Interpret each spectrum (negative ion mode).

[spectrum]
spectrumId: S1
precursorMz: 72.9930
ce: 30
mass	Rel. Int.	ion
43.8240	36
44.9982	181	CHO2- loss of CO
48.7244	39
72.9930	1000	precursor
Result: The ion is C2HO3-. This scan alone may not settle the call. Confidence 0.98. RT = 119 s.
Chance of each structure for C2H2O3 [M-H]-: glyoxylate, O=CC(=O)O 37%; none of these 63%

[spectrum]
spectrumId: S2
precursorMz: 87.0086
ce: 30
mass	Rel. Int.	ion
41.0032	18	C2HO- loss of CH2O2
43.0189	86	C2H3O- loss of CO2
85.3888	12
87.0086	1000	precursor
Result: The ion is C3H3O3-. Confidence 1.00. RT = 124 s

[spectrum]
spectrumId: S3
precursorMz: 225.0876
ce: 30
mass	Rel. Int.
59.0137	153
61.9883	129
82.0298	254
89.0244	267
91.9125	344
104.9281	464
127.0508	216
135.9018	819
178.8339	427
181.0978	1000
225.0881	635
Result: The ion is C10H13N2O4-. The spectrum may be mixed. RT = 125 s

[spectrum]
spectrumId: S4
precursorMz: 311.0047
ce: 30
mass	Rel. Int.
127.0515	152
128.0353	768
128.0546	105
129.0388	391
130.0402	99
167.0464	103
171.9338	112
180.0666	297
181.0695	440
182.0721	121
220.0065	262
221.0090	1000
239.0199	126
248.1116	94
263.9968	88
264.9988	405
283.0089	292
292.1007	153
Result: Precursor loses CO to 283.0089, CH2O2 to 264.9988. RT = 117 s

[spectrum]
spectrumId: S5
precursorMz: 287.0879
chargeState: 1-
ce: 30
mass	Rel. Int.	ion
125.8737	104
216.7388	75
223.6197	76
241.0828	1000	C10H13N2O5- loss of CH2O2
259.0385	153
Result: Best ion formula, uncertain: C11H15N2O7-. Confidence 0.76. RT = 125 s

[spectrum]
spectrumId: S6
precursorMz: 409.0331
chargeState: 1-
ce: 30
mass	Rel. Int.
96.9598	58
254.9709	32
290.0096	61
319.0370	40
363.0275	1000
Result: Precursor loses CH2O2 to 363.0275. Formula candidates: C16H13N2O9S- 0.21. RT = 118 s

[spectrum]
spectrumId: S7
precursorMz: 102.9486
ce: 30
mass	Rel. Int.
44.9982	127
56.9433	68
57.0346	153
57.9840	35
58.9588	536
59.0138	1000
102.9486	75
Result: Precursor loses CO2 to 58.9588. The spectrum may be mixed. RT = 123 s

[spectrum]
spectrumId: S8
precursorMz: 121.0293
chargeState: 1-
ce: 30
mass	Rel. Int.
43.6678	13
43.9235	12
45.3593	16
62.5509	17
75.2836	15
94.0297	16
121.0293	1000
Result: The ion is C7H5O2-. This scan alone may not settle the call. RT = 122 s

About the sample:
Sample origin: Mus musculus
Mass spectrometer: Thermo Orbitrap Exploris 120
Study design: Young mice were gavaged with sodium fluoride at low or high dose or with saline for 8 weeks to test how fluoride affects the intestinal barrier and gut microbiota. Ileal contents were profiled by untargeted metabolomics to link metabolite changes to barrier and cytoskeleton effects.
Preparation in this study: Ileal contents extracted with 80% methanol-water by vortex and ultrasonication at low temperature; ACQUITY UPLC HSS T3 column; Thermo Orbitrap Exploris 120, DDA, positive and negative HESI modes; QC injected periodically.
Extract: 80% methanol-water
Strain: C57BL/6J
Treatment: saline control (gavage)
Material: ileal contents
Dose: 0 mg/kg
Time: 8 weeks
Data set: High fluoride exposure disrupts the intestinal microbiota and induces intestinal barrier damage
